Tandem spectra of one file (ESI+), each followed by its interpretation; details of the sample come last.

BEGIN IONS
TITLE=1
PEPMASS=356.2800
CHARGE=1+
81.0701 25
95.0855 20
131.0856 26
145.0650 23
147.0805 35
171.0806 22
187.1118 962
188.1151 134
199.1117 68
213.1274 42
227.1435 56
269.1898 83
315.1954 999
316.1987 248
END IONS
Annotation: Ion formula probably C20H38NO4+. This scan alone may not settle the call. Some main peaks are unassigned, so the spectrum may be mixed. It comes off at 5.1 min.

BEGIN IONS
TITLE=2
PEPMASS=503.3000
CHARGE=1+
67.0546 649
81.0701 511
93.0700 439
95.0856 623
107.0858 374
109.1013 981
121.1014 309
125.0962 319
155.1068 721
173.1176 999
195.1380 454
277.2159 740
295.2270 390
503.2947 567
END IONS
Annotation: Fragments with one fitting formula: 121.1014 C9H13+, 109.1013 C8H13+, 107.0858 C8H11+, 95.0856 C7H11+, 93.0700 C7H9+, 81.0701 C6H9+, 67.0546 C5H7+. It comes off at 5.1 min.

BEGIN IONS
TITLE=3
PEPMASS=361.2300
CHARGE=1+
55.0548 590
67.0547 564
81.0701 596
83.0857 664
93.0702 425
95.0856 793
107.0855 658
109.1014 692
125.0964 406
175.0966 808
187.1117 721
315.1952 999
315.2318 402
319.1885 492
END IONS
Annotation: Fragments with one fitting formula: 109.1014 C8H13+, 107.0855 C8H11+, 95.0856 C7H11+, 93.0702 C7H9+, 83.0857 C6H11+, 81.0701 C6H9+, 67.0547 C5H7+, 55.0548 C4H7+. It comes off at 5.1 min.

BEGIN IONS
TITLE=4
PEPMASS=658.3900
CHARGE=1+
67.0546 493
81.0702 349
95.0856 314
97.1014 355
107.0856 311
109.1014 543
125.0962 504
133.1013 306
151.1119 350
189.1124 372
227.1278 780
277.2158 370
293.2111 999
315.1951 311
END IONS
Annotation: Fragments with one fitting formula: 133.1013 C10H13+, 109.1014 C8H13+, 107.0856 C8H11+, 97.1014 C7H13+, 95.0856 C7H11+, 81.0702 C6H9+, 67.0546 C5H7+. Ranked ion formulas (unconfirmed): C44H52NO4+ (score 0.09, explains 96%). It comes off at 5.1 min.

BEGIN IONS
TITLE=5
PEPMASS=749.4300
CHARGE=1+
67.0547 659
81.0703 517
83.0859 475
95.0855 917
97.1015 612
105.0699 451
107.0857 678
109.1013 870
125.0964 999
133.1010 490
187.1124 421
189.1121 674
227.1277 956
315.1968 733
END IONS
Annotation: Fragments with one fitting formula: 133.1010 C10H13+, 109.1013 C8H13+, 107.0857 C8H11+, 105.0699 C8H9+, 97.1015 C7H13+, 95.0855 C7H11+, 83.0859 C6H11+, 81.0703 C6H9+, 67.0547 C5H7+. Ranked ion formulas (unconfirmed): C37H65O15+ (score 0.20, explains 100%). It comes off at 5.1 min.

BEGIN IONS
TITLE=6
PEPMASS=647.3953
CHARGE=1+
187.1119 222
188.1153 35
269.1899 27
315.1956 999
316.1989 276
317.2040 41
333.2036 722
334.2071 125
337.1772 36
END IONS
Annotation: Ion formula probably C40H55O7+. This ion alone may not settle the call. It comes off at 5.1 min.
Peak assignments: 187.1119 = C13H15O+; 315.1956 = C20H27O3+

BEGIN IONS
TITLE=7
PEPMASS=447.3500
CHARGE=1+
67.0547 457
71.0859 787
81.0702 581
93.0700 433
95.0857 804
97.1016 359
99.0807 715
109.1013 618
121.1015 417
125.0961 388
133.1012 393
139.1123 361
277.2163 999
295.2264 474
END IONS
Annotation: Ion formula probably C28H47O4+. This scan alone may not settle the call. It comes off at 5.1 min.
Peak assignments: 67.0547 = C5H7+; 71.0859 = C5H11+; 81.0702 = C6H9+; 93.0700 = C7H9+; 95.0857 = C7H11+; 97.1016 = C7H13+; 99.0807 = C6H11O+; 109.1013 = C8H13+; 121.1015 = C9H13+; 125.0961 = C8H13O+; 133.1012 = C10H13+; 139.1123 = C9H15O+; 277.2163 = C18H29O2+; 295.2264 = C18H31O3+

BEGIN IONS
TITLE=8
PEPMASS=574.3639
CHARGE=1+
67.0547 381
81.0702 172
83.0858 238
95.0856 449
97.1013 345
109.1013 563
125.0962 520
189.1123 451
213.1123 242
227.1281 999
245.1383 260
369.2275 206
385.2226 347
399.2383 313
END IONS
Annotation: Fragments with one fitting formula: 109.1013 C8H13+, 97.1013 C7H13+, 95.0856 C7H11+, 83.0858 C6H11+, 81.0702 C6H9+, 67.0547 C5H7+. It comes off at 5.1 min.

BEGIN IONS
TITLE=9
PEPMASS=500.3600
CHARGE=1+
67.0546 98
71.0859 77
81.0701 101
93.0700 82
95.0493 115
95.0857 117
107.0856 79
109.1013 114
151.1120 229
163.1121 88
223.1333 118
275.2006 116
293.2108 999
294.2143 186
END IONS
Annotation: Ion formula probably C27H50NO7+. It comes off at 5.1 min.
Peak assignments: 67.0546 = C5H7+; 71.0859 = C5H11+; 81.0701 = C6H9+; 93.0700 = C7H9+; 95.0493 = C6H7O+; 95.0857 = C7H11+; 107.0856 = C8H11+; 109.1013 = C8H13+; 151.1120 = C10H15O+; 163.1121 = C11H15O+; 223.1333 = C13H19O3+; 293.2108 = C18H29O3+

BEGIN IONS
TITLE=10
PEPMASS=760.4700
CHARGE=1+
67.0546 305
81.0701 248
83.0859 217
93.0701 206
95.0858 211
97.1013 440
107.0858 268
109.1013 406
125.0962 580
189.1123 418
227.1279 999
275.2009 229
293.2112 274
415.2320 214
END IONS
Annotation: Fragments with one fitting formula: 109.1013 C8H13+, 107.0858 C8H11+, 97.1013 C7H13+, 95.0858 C7H11+, 93.0701 C7H9+, 83.0859 C6H11+, 81.0701 C6H9+, 67.0546 C5H7+. It comes off at 5.1 min.

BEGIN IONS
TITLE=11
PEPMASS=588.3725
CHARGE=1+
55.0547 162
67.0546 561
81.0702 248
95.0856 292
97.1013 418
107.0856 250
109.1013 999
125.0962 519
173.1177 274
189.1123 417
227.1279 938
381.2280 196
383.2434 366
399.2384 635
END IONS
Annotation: Ion formula probably C30H54NO10+. It comes off at 5.1 min.
Peak assignments: 55.0547 = C4H7+; 67.0546 = C5H7+; 81.0702 = C6H9+; 95.0856 = C7H11+; 97.1013 = C7H13+; 107.0856 = C8H11+; 109.1013 = C8H13+; 125.0962 = C8H13O+; 173.1177 = C9H17O3+; 189.1123 = C9H17O4+; 227.1279 = C12H19O4+; 381.2280 = C21H33O6+; 383.2434 = C21H35O6+; 399.2384 = C21H35O7+

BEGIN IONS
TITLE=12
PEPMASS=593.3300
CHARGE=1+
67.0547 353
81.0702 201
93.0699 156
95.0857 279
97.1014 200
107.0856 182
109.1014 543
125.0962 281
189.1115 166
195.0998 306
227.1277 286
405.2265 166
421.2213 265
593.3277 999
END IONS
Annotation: Ion formula probably C30H50NaO10+. It comes off at 5.1 min.
Peak assignments: 67.0547 = C5H7+; 81.0702 = C6H9+; 93.0699 = C7H9+; 95.0857 = C7H11+; 97.1014 = C7H13+; 107.0856 = C8H11+; 109.1014 = C8H13+; 125.0962 = C8H13O+; 189.1115 = C9H17O4+; 195.0998 = C9H16NaO3+; 227.1277 = C12H19O4+; 593.3277 = C30H50NaO10+ precursor

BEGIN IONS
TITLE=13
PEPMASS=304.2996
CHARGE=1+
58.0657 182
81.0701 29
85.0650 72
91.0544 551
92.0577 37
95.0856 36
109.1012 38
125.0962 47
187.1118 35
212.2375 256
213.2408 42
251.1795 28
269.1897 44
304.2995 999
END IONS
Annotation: Tentatively Benzododecinium, CCCCCCCCCCCC[N+](C)(C)Cc1ccccc1 or a related isomer (C21H38N, [M]+). Class: Benzene and substituted derivatives. It comes off at 5.2 min.
Ranked candidates for C21H38N [M]+: Benzododecinium, CCCCCCCCCCCC[N+](C)(C)Cc1ccccc1 (61%); other (39%)
Peak assignments: 58.0657 = C3H8N+; 81.0701 = C6H9+; 91.0544 = C7H7+; 95.0856 = C7H11+; 109.1012 = C8H13+; 212.2375 = C14H30N+ loss of C7H8; 304.2995 = C21H38N+ precursor

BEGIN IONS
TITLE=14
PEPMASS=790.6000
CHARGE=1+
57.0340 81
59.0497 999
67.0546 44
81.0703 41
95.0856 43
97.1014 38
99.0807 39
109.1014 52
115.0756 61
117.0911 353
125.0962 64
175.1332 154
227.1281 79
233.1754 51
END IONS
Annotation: Fragments with one fitting formula: 109.1014 C8H13+, 59.0497 C3H7O+, 57.0340 C3H5O+. It comes off at 5.2 min.

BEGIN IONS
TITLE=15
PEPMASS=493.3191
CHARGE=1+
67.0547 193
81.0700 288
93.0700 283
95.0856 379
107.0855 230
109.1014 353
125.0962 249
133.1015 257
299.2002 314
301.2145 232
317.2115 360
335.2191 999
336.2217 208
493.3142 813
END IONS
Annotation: Fragments with one fitting formula: 133.1015 C10H13+, 109.1014 C8H13+, 107.0855 C8H11+, 95.0856 C7H11+, 93.0700 C7H9+, 81.0700 C6H9+, 67.0547 C5H7+. It comes off at 5.2 min.

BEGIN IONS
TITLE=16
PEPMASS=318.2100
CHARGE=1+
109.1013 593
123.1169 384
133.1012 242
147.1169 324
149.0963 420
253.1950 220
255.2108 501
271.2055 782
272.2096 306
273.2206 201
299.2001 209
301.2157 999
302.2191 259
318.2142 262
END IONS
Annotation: Fragments with one fitting formula: 123.1169 C9H15+, 109.1013 C8H13+. It comes off at 5.2 min.

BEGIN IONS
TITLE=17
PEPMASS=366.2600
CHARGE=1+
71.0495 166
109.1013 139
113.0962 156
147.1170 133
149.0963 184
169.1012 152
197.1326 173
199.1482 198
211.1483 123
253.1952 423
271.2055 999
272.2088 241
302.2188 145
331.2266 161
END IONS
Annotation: Ion formula probably C19H37NNaO4+. This ion alone may not settle the call. It comes off at 5.2 min.
Peak assignments: 71.0495 = C4H7O+; 109.1013 = C8H13+; 113.0962 = C7H13O+; 147.1170 = C11H15+; 149.0963 = C10H13O+; 169.1012 = C13H13+; 197.1326 = C15H17+; 199.1482 = C15H19+; 211.1483 = C16H19+; 271.2055 = C19H27O+ loss of H10NNaO3

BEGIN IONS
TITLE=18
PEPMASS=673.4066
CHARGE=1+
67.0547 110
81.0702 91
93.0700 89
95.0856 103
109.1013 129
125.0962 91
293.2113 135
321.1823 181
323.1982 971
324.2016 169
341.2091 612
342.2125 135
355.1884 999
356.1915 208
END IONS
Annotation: Ion formula probably C40H58NaO7+. It comes off at 5.2 min.
Peak assignments: 67.0547 = C5H7+; 81.0702 = C6H9+; 93.0700 = C7H9+; 95.0856 = C7H11+; 109.1013 = C8H13+; 125.0962 = C8H13O+; 293.2113 = C18H29O3+; 321.1823 = C20H26NaO2+; 323.1982 = C20H28NaO2+

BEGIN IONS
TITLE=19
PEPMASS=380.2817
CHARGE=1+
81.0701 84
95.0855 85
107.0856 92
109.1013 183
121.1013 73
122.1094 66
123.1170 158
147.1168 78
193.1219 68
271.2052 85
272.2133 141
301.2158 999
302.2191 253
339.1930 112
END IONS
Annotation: Likely formula C22H34O4 ([M+NH4]+, ion C22H38NO4+). Class: Prenol lipids. It comes off at 5.2 min.
Peak assignments: 81.0701 = C6H9+; 95.0855 = C7H11+; 107.0856 = C8H11+; 109.1013 = C8H13+; 121.1013 = C9H13+; 123.1170 = C9H15+; 147.1168 = C11H15+; 193.1219 = C12H17O2+; 271.2052 = C19H27O+; 272.2133 = C19H28O+•; 301.2158 = C20H29O2+ loss of C2H9NO2

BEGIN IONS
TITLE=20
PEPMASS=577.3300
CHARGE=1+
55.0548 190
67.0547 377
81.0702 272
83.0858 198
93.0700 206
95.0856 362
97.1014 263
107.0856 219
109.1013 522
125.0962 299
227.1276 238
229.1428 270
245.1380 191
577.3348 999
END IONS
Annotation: Fragments with one fitting formula: 109.1013 C8H13+, 107.0856 C8H11+, 97.1014 C7H13+, 95.0856 C7H11+, 93.0700 C7H9+, 83.0858 C6H11+, 81.0702 C6H9+, 67.0547 C5H7+, 55.0548 C4H7+. Ranked ion formulas (unconfirmed): C39H45O4+ (score 0.18, explains 95%). It comes off at 5.2 min.

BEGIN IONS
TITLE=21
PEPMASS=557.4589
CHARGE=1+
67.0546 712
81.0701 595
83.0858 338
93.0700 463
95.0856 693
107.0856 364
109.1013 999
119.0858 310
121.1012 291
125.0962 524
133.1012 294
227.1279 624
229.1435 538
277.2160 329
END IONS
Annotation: Ion formula probably C36H61O4+. This scan alone may not settle the call. It comes off at 5.2 min.
Peak assignments: 67.0546 = C5H7+; 81.0701 = C6H9+; 83.0858 = C6H11+; 93.0700 = C7H9+; 95.0856 = C7H11+; 107.0856 = C8H11+; 109.1013 = C8H13+; 119.0858 = C9H11+; 121.1012 = C9H13+; 125.0962 = C8H13O+; 133.1012 = C10H13+; 227.1279 = C12H19O4+; 229.1435 = C12H21O4+; 277.2160 = C18H29O2+

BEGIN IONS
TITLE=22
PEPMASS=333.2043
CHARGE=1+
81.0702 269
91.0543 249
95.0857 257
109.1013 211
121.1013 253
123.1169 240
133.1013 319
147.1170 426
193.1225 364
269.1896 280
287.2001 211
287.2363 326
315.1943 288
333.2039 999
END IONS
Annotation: Ion formula probably C20H29O4+. This scan alone may not settle the call. It comes off at 5.2 min.
Ranked candidates for C20H28O4 [M+H]+: Gibberellin A12, C=C1CC23CC1CCC2C1(C)CCCC(C)(C(=O)O)C1C3C(=O)O (32%); pinusolidic acid, C=C1CCC2C(C)(C(=O)O)CCCC2(C)C1CCC1=CCOC1=O (8%); C=C1C(=O)C23CCC4C(C)(C(=O)O)CCCC4(C)C2CCC1(O)C3 (6%); CC12CCC3C4(C)CCCC5(C)C(=O)OC(C54)C(O)C3(CC1=O)C2 (3%); other (51%)
Peak assignments: 81.0702 = C6H9+; 91.0543 = C7H7+; 95.0857 = C7H11+; 109.1013 = C8H13+; 121.1013 = C9H13+; 123.1169 = C9H15+; 133.1013 = C10H13+; 147.1170 = C11H15+; 193.1225 = C12H17O2+; 269.1896 = C19H25O+ loss of CH2O2 + H2O; 287.2001 = C19H27O2+ loss of CH2O2; 315.1943 = C20H27O3+ loss of H2O; 333.2039 = C20H29O4+ precursor

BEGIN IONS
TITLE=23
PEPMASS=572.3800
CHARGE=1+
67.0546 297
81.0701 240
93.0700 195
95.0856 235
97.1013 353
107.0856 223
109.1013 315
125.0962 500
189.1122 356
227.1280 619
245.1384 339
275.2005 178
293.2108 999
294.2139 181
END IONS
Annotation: Fragments with one fitting formula: 109.1013 C8H13+, 107.0856 C8H11+, 97.1013 C7H13+, 95.0856 C7H11+, 93.0700 C7H9+, 81.0701 C6H9+, 67.0546 C5H7+. Ranked ion formulas (unconfirmed): C30H54NO9+ (score 0.39, explains 96%). It comes off at 5.2 min.

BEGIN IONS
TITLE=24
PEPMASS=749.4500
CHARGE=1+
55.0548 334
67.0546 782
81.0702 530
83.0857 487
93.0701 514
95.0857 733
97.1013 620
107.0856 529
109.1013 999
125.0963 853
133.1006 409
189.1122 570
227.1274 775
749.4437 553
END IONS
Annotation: Fragments with one fitting formula: 109.1013 C8H13+, 107.0856 C8H11+, 97.1013 C7H13+, 95.0857 C7H11+, 93.0701 C7H9+, 83.0857 C6H11+, 81.0702 C6H9+, 67.0546 C5H7+, 55.0548 C4H7+. Ranked ion formulas (unconfirmed): C41H65O12+ (score 0.13, explains 100%). It comes off at 5.2 min.

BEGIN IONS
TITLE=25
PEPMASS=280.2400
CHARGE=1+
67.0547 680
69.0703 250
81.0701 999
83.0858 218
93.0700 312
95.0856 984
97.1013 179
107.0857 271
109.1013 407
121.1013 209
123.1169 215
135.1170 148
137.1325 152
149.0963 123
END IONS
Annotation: Fragments with one fitting formula: 137.1325 C10H17+, 135.1170 C10H15+, 123.1169 C9H15+, 121.1013 C9H13+, 109.1013 C8H13+, 107.0857 C8H11+, 97.1013 C7H13+, 95.0856 C7H11+, 93.0700 C7H9+, 83.0858 C6H11+, 81.0701 C6H9+, 69.0703 C5H9+, 67.0547 C5H7+. It comes off at 5.2 min.

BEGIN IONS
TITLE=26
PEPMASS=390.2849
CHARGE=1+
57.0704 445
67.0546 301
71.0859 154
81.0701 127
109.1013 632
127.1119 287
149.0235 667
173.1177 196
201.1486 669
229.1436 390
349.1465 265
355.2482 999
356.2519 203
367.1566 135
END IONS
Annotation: Ion formula probably C20H40NO6+. It comes off at 5.2 min.
Peak assignments: 57.0704 = C4H9+; 67.0546 = C5H7+; 71.0859 = C5H11+; 81.0701 = C6H9+; 109.1013 = C8H13+; 127.1119 = C8H15O+; 149.0235 = C8H5O3+; 173.1177 = C9H17O3+; 201.1486 = C11H21O3+; 229.1436 = C12H21O4+; 355.2482 = C20H35O5+ loss of H2O + NH3

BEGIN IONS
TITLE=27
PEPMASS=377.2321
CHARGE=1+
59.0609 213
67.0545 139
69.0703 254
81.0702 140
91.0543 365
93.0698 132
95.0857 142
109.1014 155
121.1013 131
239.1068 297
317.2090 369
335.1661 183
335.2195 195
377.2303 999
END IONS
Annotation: Ion formula probably C22H33O5+. This spectrum alone may not be enough to confirm it. It comes off at 5.3 min.
Peak assignments: 67.0545 = C5H7+; 69.0703 = C5H9+; 81.0702 = C6H9+; 91.0543 = C7H7+; 93.0698 = C7H9+; 95.0857 = C7H11+; 109.1014 = C8H13+; 121.1013 = C9H13+; 317.2090 = C20H29O3+ loss of C2H4O2; 335.2195 = C20H31O4+ loss of C2H2O; 377.2303 = C22H33O5+ precursor

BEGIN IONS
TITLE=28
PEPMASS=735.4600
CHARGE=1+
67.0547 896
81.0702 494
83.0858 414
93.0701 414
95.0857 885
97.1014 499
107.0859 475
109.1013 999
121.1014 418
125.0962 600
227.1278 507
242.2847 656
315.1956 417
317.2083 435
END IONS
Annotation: Fragments with one fitting formula: 121.1014 C9H13+, 109.1013 C8H13+, 107.0859 C8H11+, 97.1014 C7H13+, 95.0857 C7H11+, 93.0701 C7H9+, 83.0858 C6H11+, 81.0702 C6H9+, 67.0547 C5H7+. It comes off at 5.3 min.

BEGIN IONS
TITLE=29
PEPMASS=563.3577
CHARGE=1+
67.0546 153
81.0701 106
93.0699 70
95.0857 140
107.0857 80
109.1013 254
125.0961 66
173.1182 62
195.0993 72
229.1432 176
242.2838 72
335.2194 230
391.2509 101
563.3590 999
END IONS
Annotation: Ion formula probably C32H51O8+. It comes off at 5.3 min.
Peak assignments: 67.0546 = C5H7+; 81.0701 = C6H9+; 93.0699 = C7H9+; 95.0857 = C7H11+; 107.0857 = C8H11+; 109.1013 = C8H13+; 125.0961 = C8H13O+; 173.1182 = C9H17O3+; 229.1432 = C12H21O4+; 391.2509 = C23H35O5+; 563.3590 = C32H51O8+ precursor

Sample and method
Mass spectrometer: Q Exactive
This injection: material: bedding; run type: medium control
Project: ONR RatStudy
MassIVE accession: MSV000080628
